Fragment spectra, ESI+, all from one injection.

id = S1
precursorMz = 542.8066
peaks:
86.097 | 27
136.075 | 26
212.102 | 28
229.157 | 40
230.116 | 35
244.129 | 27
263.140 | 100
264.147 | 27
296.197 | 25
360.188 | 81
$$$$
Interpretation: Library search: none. No confident formula. Low-mass fragments fit 86.097 C5H12N+. Possible markers: 86.097 (leucine or isoleucine immonium). RT = 179 s

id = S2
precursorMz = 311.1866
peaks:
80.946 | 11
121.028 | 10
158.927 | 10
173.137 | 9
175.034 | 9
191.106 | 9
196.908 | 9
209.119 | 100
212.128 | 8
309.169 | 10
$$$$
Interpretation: The ion is C17H27O5+. A better scan would help confirm this. RT = 308 s

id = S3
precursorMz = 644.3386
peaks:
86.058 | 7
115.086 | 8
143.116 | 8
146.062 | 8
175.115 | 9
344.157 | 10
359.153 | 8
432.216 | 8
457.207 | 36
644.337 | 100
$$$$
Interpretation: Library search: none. No confident formula. Low-mass fragments fit 115.086 C5H11N2O+. RT = 94 s

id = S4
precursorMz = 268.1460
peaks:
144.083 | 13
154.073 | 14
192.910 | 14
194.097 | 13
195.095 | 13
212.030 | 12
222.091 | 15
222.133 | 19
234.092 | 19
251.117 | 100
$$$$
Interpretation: Ion formula probably C16H18N3O+. A better scan would help confirm this. Confidence 0.78. RT = 225 s.
Fragment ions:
251.117 C16H15N2O+ (loss of NH3)
222.091 C15H12NO+ (loss of CH6N2)
194.097 C14H12N+ (loss of C2H6N2O)

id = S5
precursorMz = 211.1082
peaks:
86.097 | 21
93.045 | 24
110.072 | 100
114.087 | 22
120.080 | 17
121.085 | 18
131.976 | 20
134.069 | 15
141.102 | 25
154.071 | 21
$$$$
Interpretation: Ion formula probably C10H15N2O3+. RT = 95 s

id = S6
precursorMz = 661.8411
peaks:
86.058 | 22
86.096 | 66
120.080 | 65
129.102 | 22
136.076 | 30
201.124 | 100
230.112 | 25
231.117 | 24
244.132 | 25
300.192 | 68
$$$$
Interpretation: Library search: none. No confident formula. Low-mass fragments fit 120.080 C8H10N+, 86.096 C5H12N+. Possible markers: 120.080 (phenylalanine immonium), 86.096 (leucine or isoleucine immonium). RT = 188 s

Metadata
MS platform: maXis
This injection: extract: methanol; method: polar C18 reverse phase, positive ESI, maXis Q-ToF; run type: medium control; time: 72 h anaerobic incubation
Study: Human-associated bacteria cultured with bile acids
